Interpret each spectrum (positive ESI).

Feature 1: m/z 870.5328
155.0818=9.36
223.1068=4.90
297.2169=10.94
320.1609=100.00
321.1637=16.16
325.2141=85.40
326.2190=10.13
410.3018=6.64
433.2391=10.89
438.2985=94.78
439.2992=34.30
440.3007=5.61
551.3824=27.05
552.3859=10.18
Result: Tentative composition C45H72N7O10+. Eluted at 6.7 min.
Assigned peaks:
  155.0818: C7H11N2O2+
  223.1068: C11H15N2O3+
  297.2169: C16H29N2O3+

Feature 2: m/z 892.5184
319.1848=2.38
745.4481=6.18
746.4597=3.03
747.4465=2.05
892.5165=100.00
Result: Tentative composition C45H71N7NaO10+. A better scan would help confirm this. Eluted at 6.7 min.

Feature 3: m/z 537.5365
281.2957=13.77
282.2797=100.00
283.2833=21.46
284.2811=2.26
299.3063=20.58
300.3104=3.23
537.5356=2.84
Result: Tentatively N-[2-(hexadecanoylamino)ethyl]hexadecanamide, CCCCCCCCCCCCCCCC(=O)NCCNC(=O)CCCCCCCCCCCCCCC or a related isomer (C34H68N2O2, [M+H]+). Likely class: Fatty Acyls. Eluted at 12.0 min.
Candidates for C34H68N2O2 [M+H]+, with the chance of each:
  N-[2-(hexadecanoylamino)ethyl]hexadecanamide, CCCCCCCCCCCCCCCC(=O)NCCNC(=O)CCCCCCCCCCCCCCC 0.68
  something else 0.32
Assigned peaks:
  281.2957: C18H37N2+
  282.2797: C18H36NO+
  299.3063: C18H39N2O+
  537.5356: precursor

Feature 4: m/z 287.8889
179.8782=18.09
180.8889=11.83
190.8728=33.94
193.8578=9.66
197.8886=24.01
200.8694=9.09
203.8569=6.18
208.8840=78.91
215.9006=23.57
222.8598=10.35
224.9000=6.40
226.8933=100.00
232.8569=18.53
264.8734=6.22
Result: Reads as inorganic or metal-containing ion. Eluted at 13.3 min.

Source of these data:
Source given for the study: food metagenome
MS platform: maXis
Sample metadata: method: C18 RP-UHPLC, Bruker maXis Impact Q-TOF, positive mode LC-MS/MS; extract: ethanol; material: food and beverage
Study: Global Foodomics dataset 3500
Tags: food
MassIVE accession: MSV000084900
